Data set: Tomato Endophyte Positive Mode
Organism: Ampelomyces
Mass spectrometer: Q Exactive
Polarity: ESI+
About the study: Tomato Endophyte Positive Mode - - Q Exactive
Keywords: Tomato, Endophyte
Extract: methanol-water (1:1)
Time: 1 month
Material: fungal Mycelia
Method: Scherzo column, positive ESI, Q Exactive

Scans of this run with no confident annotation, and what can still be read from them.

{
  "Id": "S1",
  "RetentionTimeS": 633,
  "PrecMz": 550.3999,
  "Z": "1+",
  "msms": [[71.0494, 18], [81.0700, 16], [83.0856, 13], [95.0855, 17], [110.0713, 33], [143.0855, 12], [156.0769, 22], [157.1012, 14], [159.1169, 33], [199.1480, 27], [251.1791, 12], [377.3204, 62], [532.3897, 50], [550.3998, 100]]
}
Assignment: Tentative composition C34H52N3O3+.
Annotated peaks: 71.0494 C4H7O+; 81.0700 C6H9+; 83.0856 C6H11+; 95.0855 C7H11+; 110.0713 C5H8N3+; 143.0855 C11H11+; 156.0769 C6H10N3O2+; 157.1012 C12H13+; 159.1169 C12H15+; 199.1480 C15H19+; 251.1791 C19H23+; 377.3204 C28H41+; 532.3897 C34H50N3O2+; 550.3998 C34H52N3O3+ (precursor)

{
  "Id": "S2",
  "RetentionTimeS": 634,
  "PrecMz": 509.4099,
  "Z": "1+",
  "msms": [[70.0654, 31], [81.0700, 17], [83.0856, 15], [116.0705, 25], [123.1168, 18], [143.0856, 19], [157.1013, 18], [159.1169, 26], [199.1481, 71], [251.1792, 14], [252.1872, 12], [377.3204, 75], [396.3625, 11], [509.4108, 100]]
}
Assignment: Candidate ion formulas, none certain: C33H53N2O2+ 0.66. Top candidate: [M+H]+ of C33H52N2O2. Assuming C33H53N2O2+: fragment formulas: 396.3625 C28H46N+, 377.3204 C28H41+, 251.1792 C19H23+, 199.1481 C15H19+, 159.1169 C12H15+, 157.1013 C12H13+, 143.0856 C11H11+, 123.1168 C9H15+, 116.0705 C5H10NO2+, 83.0856 C6H11+, 81.0700 C6H9+, 70.0654 C4H8N+. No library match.

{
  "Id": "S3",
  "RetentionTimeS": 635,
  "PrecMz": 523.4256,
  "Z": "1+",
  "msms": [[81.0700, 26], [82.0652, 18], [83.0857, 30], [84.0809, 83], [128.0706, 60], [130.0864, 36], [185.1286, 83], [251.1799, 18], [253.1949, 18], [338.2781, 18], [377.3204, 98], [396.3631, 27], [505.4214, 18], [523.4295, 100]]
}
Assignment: Candidate ion formulas, none certain: C34H55N2O2+ 0.63. Top candidate: [M+H]+ of C34H54N2O2. Assuming C34H55N2O2+: fragments: 396.3631 C28H46N+, 377.3204 C28H41+, 253.1949 C19H25+, 251.1799 C19H23+, 185.1286 C9H17N2O2+, 130.0864 C6H12NO2+, 128.0706 C6H10NO2+, 84.0809 C5H10N+, 83.0857 C6H11+, 82.0652 C5H8N+, 81.0700 C6H9+. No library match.

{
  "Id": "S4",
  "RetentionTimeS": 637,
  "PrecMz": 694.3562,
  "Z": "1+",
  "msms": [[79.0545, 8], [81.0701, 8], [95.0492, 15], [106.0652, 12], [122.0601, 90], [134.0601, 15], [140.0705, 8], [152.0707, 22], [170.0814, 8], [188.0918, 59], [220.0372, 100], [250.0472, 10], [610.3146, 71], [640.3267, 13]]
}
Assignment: Precursor loses 3 H2O to 640.3267. Candidate ion formulas, none certain: C32H57NO13P+ 0.60; C39H52NO10+ 0.15. Assuming C32H57NO13P+: peaks explained: 640.3267 C32H51NO10P+, 610.3146 C31H49NO9P+, 250.0472 C8H13NO6P+, 220.0372 C7H11NO5P+, 188.0918 C8H14NO4+, 170.0814 C8H12NO3+, 152.0707 C8H10NO2+, 140.0705 C7H10NO2+, 134.0601 C8H8NO+, 122.0601 C7H8NO+, 106.0652 C7H8N+, 95.0492 C6H7O+, 81.0701 C6H9+, 79.0545 C6H7+. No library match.

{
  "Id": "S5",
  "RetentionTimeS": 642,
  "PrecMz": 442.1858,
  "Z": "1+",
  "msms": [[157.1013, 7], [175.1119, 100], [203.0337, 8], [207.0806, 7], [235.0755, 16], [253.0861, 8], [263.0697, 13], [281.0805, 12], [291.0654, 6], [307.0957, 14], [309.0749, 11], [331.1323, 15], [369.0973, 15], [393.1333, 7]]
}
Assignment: [M+NH4]+ of C24H24O7; best candidate, uncertain: Butyrolactone I, COC(=O)C1(Cc2ccc(O)c(CC=C(C)C)c2)OC(=O)C(O)=C1c1ccc(O)cc1.
Possible structures for C24H24O7 [M+NH4]+ (probability): Butyrolactone I, COC(=O)C1(Cc2ccc(O)c(CC=C(C)C)c2)OC(=O)C(O)=C1c1ccc(O)cc1: 58%; COC(=O)C1(Cc2ccc(CC=C(C)C)c(O)c2)OC(=O)C(O)=C1c1ccc(O)cc1: 3%; none of these: 39%
Annotated peaks: 157.1013 C12H13+; 175.1119 C12H15O+; 203.0337 C11H7O4+; 207.0806 C15H11O+; 235.0755 C16H11O2+; 253.0861 C16H13O3+; 263.0697 C17H11O3+; 281.0805 C17H13O4+; 307.0957 C19H15O4+; 309.0749 C18H13O5+; 331.1323 C22H19O3+; 369.0973 C20H17O7+; 393.1333 C23H21O6+

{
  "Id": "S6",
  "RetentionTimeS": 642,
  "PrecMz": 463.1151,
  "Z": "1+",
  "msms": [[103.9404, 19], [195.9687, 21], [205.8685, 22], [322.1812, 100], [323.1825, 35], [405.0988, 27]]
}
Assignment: Tentative composition C24H24KO7+. This ion alone may not settle the call.

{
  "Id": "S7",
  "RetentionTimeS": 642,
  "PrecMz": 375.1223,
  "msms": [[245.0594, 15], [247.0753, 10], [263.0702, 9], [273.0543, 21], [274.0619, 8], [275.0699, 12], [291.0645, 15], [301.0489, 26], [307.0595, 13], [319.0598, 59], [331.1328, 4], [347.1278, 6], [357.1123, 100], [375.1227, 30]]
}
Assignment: Likely formula C23H18O5 ([M+H]+, ion C23H19O5+).
Annotated peaks: 245.0594 C17H9O2+; 247.0753 C17H11O2+; 263.0702 C17H11O3+; 275.0699 C18H11O3+; 291.0645 C18H11O4+; 307.0595 C18H11O5+; 319.0598 C19H11O5+; 331.1328 C22H19O3+; 347.1278 C22H19O4+; 357.1123 C23H17O4+; 375.1227 C23H19O5+ (precursor)

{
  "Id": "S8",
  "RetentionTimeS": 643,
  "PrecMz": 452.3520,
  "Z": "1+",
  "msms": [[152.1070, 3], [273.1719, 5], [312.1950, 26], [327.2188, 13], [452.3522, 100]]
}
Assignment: Tentative composition C30H46NO2+. This ion alone may not settle the call.
Annotated peaks: 152.1070 C9H14NO+; 273.1719 C17H23NO2+•; 312.1950 C20H26NO2+; 327.2188 C21H29NO2+•; 452.3522 C30H46NO2+ (precursor)

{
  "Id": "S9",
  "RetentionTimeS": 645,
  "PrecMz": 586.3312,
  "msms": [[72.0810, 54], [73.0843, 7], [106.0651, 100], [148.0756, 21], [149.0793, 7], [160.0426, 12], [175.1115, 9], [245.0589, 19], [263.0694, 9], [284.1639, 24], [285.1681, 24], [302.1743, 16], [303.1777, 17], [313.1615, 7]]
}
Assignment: Tentative composition C31H45N4O7+. The selected precursor is its M+1 isotope peak.

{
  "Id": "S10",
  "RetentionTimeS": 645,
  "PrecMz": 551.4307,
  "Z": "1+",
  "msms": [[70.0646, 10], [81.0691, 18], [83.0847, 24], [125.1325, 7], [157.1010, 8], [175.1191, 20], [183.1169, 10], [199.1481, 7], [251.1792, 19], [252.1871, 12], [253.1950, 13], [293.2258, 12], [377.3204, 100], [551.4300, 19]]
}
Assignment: Fragments with one fitting formula: 157.1010 C12H13+, 125.1325 C9H17+, 70.0646 C4H8N+. No confident formula. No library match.

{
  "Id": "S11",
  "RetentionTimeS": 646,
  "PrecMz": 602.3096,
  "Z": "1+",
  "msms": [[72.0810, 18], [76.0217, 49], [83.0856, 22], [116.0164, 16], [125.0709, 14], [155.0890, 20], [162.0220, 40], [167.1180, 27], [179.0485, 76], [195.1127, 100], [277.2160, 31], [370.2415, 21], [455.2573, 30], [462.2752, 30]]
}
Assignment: Tentative composition C28H48N3O9S+. This spectrum alone may not be enough to confirm it.
Annotated peaks: 72.0810 C4H10N+; 76.0217 C2H6NS+; 83.0856 C6H11+; 116.0164 C4H6NOS+; 125.0709 C6H9N2O+; 155.0890 C9H15S+; 162.0220 C5H8NO3S+; 167.1180 C9H15N2O+; 195.1127 C10H15N2O2+; 277.2160 C18H29O2+; 370.2415 C20H36NO3S+; 455.2573 C23H39N2O5S+

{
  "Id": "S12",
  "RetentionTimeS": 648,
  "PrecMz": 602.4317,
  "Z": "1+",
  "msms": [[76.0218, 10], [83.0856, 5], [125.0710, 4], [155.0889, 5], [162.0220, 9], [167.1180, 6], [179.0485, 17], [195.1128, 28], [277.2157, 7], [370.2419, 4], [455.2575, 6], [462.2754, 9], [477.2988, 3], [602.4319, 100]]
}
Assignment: Fragments with one fitting formula: 167.1180 C9H15N2O+, 125.0710 C6H9N2O+, 83.0856 C6H11+. No confident formula. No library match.

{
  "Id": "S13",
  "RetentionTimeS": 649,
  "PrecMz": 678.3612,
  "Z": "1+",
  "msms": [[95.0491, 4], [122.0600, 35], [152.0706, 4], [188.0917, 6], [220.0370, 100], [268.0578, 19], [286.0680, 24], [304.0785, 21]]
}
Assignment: Fragments with one fitting formula: 122.0600 C7H8NO+. Candidate ion formulas, none certain: C37H53NNaO9+ 0.41. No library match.

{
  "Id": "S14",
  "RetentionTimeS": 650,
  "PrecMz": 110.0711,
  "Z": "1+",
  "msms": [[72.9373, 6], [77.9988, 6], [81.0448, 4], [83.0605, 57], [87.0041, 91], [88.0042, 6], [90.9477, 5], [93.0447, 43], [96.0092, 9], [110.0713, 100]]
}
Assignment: Likely formula C5H7N3 ([M+H]+, ion C5H8N3+).
Possible structures for C5H7N3 [M+H]+ (probability): 3,4-diaminopyridine, N=c1cc[nH]cc1N: 21%; 3-methylpyrazin-2-amine, Cc1nccnc1N: 4%; none of these: 75%
Annotated peaks: 81.0448 C4H5N2+; 83.0605 C4H7N2+; 93.0447 C5H5N2+; 110.0713 C5H8N3+ (precursor)

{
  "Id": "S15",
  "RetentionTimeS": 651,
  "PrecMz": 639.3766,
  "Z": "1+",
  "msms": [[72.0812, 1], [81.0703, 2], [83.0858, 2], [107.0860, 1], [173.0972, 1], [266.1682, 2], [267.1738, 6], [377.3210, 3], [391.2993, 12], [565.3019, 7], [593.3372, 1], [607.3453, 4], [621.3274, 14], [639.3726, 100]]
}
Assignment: Precursor loses C2H6O to 593.3372. Fragments with one fitting formula: 107.0860 C8H11+, 83.0858 C6H11+, 81.0703 C6H9+, 72.0812 C4H10N+. No confident formula. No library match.
